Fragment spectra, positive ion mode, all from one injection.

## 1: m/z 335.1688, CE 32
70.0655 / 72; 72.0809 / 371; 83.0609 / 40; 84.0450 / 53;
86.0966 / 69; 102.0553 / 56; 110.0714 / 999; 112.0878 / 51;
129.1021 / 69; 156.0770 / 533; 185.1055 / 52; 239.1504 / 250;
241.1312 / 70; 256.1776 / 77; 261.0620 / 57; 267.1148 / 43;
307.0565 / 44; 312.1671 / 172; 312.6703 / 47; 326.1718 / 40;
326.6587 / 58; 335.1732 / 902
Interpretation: By mass alone: 156.0770 C6H10N3O2+, 129.1021 C6H13N2O+, 110.0714 C5H8N3+, 102.0553 C4H8NO2+, 86.0966 C5H12N+, 84.0450 C4H6NO+, 72.0809 C4H10N+, 70.0655 C4H8N+. Possible markers: 110.0714 (histidine immonium). No formula scored well. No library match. It comes off at 294 s.

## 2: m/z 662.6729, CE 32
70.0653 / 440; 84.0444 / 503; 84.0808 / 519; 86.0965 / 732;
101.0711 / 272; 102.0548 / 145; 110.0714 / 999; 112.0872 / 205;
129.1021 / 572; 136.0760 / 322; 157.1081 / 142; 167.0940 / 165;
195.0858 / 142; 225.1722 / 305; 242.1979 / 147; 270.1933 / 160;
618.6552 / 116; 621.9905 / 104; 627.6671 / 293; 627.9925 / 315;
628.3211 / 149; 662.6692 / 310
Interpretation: By mass alone: 157.1081 C6H13N4O+, 136.0760 C8H10NO+, 129.1021 C6H13N2O+, 112.0872 C5H10N3+, 110.0714 C5H8N3+, 102.0548 C4H8NO2+, 101.0711 C4H9N2O+, 86.0965 C5H12N+, 84.0808 C5H10N+, 84.0444 C4H6NO+, 70.0653 C4H8N+. Possible markers: 136.0760 (tyrosine immonium), 110.0714 (histidine immonium), 86.0965 (leucine or isoleucine immonium). No formula scored well. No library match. It comes off at 295 s.

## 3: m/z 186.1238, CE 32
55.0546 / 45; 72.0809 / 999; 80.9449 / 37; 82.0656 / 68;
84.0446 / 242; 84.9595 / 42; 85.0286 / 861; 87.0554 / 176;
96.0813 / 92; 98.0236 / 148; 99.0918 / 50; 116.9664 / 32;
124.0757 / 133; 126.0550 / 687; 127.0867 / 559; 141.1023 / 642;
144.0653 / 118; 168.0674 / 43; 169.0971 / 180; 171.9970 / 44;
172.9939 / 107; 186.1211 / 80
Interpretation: Ion formula probably C8H16N3O2+. This scan alone may not settle the call. It comes off at 295 s.
Annotated peaks: 169.0971 C8H13N2O2+ (NH3 lost); 141.1023 C7H13N2O+ (CH3NO lost); 127.0867 C6H11N2O+ (C2H5NO lost); 126.0550 C6H8NO2+ (C2H8N2 lost); 124.0757 C7H10NO+ (CH6N2O lost); 99.0918 C5H11N2+ (C3H5NO2 lost); 98.0236 C4H4NO2+ (C4H12N2 lost); 96.0813 C6H10N+ (C2H6N2O2 lost); 87.0554 C3H7N2O+ (C5H9NO lost); 85.0286 C4H5O2+; 84.0446 C4H6NO+; 82.0656 C5H8N+; 72.0809 C4H10N+; 55.0546 C4H7+

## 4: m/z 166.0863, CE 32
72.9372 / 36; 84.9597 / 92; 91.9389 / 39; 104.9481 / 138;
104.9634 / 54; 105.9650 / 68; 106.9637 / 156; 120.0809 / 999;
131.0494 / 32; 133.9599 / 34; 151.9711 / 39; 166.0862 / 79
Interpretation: Composition C9H12NO2+; not identified further. It comes off at 295 s.
Possible structures (probability): Cinnamic acid, O=C(O)C=Cc1ccccc1 as [M+NH4]+, p=0.30; Phenylalanine, NC(Cc1ccccc1)C(=O)O as [M+H]+, p=0.13; something else, p=0.57
Annotated peaks: 166.0862 precursor; 120.0809 C8H10N+ (CH2O2 lost)

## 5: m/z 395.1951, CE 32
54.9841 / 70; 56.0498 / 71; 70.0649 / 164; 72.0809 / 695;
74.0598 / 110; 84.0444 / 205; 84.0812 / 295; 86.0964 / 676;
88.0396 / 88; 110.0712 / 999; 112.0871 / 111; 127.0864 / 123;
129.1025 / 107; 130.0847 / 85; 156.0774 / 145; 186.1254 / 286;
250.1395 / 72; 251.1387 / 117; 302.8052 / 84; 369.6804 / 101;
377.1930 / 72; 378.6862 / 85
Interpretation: By mass alone: 129.1025 C6H13N2O+, 127.0864 C6H11N2O+, 112.0871 C5H10N3+, 110.0712 C5H8N3+, 88.0396 C3H6NO2+, 86.0964 C5H12N+, 84.0812 C5H10N+, 84.0444 C4H6NO+, 74.0598 C3H8NO+, 72.0809 C4H10N+, 70.0649 C4H8N+, 56.0498 C3H6N+. Possible markers: 110.0712 (histidine immonium), 86.0964 (leucine or isoleucine immonium), 84.0812 (lysine or pipecolate immonium). No formula scored well. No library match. It comes off at 296 s.

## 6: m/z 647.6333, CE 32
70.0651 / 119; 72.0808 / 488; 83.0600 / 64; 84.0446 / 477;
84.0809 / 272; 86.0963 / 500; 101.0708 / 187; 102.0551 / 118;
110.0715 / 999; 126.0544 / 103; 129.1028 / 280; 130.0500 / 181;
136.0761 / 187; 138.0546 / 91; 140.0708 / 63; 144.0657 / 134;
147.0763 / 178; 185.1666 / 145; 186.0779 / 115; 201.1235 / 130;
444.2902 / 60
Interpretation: By mass alone: 147.0763 C5H11N2O3+, 144.0657 C6H10NO3+, 140.0708 C7H10NO2+, 138.0546 C7H8NO2+, 136.0761 C8H10NO+, 130.0500 C5H8NO3+, 129.1028 C6H13N2O+, 110.0715 C5H8N3+, 102.0551 C4H8NO2+, 101.0708 C4H9N2O+, 86.0963 C5H12N+, 84.0809 C5H10N+, 84.0446 C4H6NO+, 83.0600 C4H7N2+, 72.0808 C4H10N+, 70.0651 C4H8N+. Possible markers: 136.0761 (tyrosine immonium), 110.0715 (histidine immonium), 86.0963 (leucine or isoleucine immonium). No formula scored well. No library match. It comes off at 296 s.

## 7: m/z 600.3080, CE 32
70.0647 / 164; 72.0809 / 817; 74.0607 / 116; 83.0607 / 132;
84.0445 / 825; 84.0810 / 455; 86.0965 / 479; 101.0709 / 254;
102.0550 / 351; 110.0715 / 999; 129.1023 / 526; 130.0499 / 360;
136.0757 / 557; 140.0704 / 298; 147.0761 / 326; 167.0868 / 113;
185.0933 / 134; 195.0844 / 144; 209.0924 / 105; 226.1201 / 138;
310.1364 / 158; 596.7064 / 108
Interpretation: By mass alone: 147.0761 C5H11N2O3+, 140.0704 C7H10NO2+, 136.0757 C8H10NO+, 130.0499 C5H8NO3+, 129.1023 C6H13N2O+, 110.0715 C5H8N3+, 102.0550 C4H8NO2+, 101.0709 C4H9N2O+, 86.0965 C5H12N+, 84.0810 C5H10N+, 84.0445 C4H6NO+, 83.0607 C4H7N2+, 74.0607 C3H8NO+, 72.0809 C4H10N+, 70.0647 C4H8N+. Possible markers: 136.0757 (tyrosine immonium), 110.0715 (histidine immonium), 86.0965 (leucine or isoleucine immonium). Candidate ion formulas, none certain: C23H46N5O13+ (94% of fragment height). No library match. The spectrum may be mixed. It comes off at 296 s.

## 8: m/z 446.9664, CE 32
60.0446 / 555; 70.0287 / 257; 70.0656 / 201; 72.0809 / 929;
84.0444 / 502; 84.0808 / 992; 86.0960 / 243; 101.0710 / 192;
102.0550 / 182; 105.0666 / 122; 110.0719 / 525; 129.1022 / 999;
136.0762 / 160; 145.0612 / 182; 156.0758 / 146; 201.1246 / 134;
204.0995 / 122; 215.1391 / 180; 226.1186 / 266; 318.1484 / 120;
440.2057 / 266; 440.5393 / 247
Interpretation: By mass alone: 145.0612 C5H9N2O3+, 136.0762 C8H10NO+, 129.1022 C6H13N2O+, 102.0550 C4H8NO2+, 101.0710 C4H9N2O+, 86.0960 C5H12N+, 84.0808 C5H10N+, 84.0444 C4H6NO+, 72.0809 C4H10N+, 70.0656 C4H8N+, 70.0287 C3H4NO+, 60.0446 C2H6NO+. Possible markers: 136.0762 (tyrosine immonium), 86.0960 (leucine or isoleucine immonium), 84.0808 (lysine or pipecolate immonium). No formula scored well. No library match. It comes off at 296 s.

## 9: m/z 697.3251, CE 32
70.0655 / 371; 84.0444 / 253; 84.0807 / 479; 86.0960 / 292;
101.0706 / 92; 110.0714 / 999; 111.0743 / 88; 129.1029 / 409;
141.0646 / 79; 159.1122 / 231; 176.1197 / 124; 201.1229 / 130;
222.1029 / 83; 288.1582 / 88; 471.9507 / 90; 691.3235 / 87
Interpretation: By mass alone: 129.1029 C6H13N2O+, 110.0714 C5H8N3+, 101.0706 C4H9N2O+, 86.0960 C5H12N+, 84.0807 C5H10N+, 84.0444 C4H6NO+, 70.0655 C4H8N+. Possible markers: 110.0714 (histidine immonium), 86.0960 (leucine or isoleucine immonium), 84.0807 (lysine or pipecolate immonium). No formula scored well. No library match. The spectrum may be mixed. It comes off at 301 s.

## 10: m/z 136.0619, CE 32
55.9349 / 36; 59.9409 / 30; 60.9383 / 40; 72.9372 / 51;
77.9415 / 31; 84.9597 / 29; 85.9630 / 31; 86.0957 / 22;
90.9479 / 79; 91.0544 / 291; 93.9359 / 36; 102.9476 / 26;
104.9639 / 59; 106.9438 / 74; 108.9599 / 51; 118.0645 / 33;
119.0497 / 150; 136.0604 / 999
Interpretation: Ion formula probably C5H6N5+. The call may need more than this one scan. The spectrum may be mixed. It comes off at 301 s.

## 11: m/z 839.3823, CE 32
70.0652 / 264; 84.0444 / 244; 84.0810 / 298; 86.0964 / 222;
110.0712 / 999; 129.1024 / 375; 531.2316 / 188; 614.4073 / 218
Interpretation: By mass alone: 129.1024 C6H13N2O+, 110.0712 C5H8N3+, 86.0964 C5H12N+, 84.0810 C5H10N+, 84.0444 C4H6NO+, 70.0652 C4H8N+. Possible markers: 110.0712 (histidine immonium), 86.0964 (leucine or isoleucine immonium), 84.0810 (lysine or pipecolate immonium). No formula scored well. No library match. The spectrum may be mixed. It comes off at 303 s.

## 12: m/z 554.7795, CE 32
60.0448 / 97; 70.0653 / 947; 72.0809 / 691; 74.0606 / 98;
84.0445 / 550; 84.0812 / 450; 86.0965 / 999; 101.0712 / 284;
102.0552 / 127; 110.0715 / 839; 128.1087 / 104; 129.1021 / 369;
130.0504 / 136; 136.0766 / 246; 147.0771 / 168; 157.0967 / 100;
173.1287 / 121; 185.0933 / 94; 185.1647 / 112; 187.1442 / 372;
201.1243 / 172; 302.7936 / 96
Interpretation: By mass alone: 173.1287 C8H17N2O2+, 130.0504 C5H8NO3+, 129.1021 C6H13N2O+, 110.0715 C5H8N3+, 102.0552 C4H8NO2+, 101.0712 C4H9N2O+, 86.0965 C5H12N+, 84.0812 C5H10N+, 84.0445 C4H6NO+, 74.0606 C3H8NO+, 72.0809 C4H10N+, 70.0653 C4H8N+, 60.0448 C2H6NO+. Possible markers: 110.0715 (histidine immonium), 86.0965 (leucine or isoleucine immonium), 84.0812 (lysine or pipecolate immonium). No formula scored well. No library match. The spectrum may be mixed. It comes off at 307 s.

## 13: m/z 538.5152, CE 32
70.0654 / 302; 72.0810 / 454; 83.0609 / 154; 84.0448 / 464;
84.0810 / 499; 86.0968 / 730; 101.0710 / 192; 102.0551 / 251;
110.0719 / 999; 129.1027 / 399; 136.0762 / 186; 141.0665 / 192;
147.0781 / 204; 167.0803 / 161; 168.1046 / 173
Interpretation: By mass alone: 141.0665 C6H9N2O2+, 136.0762 C8H10NO+, 129.1027 C6H13N2O+, 102.0551 C4H8NO2+, 101.0710 C4H9N2O+, 86.0968 C5H12N+, 84.0810 C5H10N+, 84.0448 C4H6NO+, 83.0609 C4H7N2+, 72.0810 C4H10N+, 70.0654 C4H8N+. Possible markers: 136.0762 (tyrosine immonium), 86.0968 (leucine or isoleucine immonium), 84.0810 (lysine or pipecolate immonium). No formula scored well. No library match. It comes off at 307 s.

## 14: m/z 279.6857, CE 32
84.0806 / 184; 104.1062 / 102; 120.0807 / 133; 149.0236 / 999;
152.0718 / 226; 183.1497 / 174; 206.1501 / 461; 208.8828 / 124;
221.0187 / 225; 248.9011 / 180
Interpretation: No formula scored well. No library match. The spectrum may be mixed. It comes off at 307 s.

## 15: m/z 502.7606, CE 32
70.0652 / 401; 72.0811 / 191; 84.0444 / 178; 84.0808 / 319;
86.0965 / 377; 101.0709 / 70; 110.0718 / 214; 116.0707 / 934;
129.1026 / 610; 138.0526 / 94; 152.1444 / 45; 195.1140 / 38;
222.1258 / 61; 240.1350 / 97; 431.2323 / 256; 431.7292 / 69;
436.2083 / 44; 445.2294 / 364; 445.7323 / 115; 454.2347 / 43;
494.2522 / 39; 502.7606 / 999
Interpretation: By mass alone: 129.1026 C6H13N2O+, 116.0707 C5H10NO2+, 110.0718 C5H8N3+, 101.0709 C4H9N2O+, 86.0965 C5H12N+, 84.0808 C5H10N+, 84.0444 C4H6NO+, 72.0811 C4H10N+, 70.0652 C4H8N+. Possible markers: 110.0718 (histidine immonium), 86.0965 (leucine or isoleucine immonium), 84.0808 (lysine or pipecolate immonium). No formula scored well. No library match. The spectrum may be mixed. It comes off at 308 s.

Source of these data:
Species: Homo sapiens
Instrument: Thermo Q Exactive HF-X Orbitrap
Preparation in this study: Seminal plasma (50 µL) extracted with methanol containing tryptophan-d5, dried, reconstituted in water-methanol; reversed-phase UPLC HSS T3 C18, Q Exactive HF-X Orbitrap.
This injection: birth outcome: Not-live birth; clinical group: normal semen quality; material: seminal plasma; chromatography: Reversed phase; Acquity UPLC HSS T3 C18 (100 x 2.1mm, 1.8um)
Study: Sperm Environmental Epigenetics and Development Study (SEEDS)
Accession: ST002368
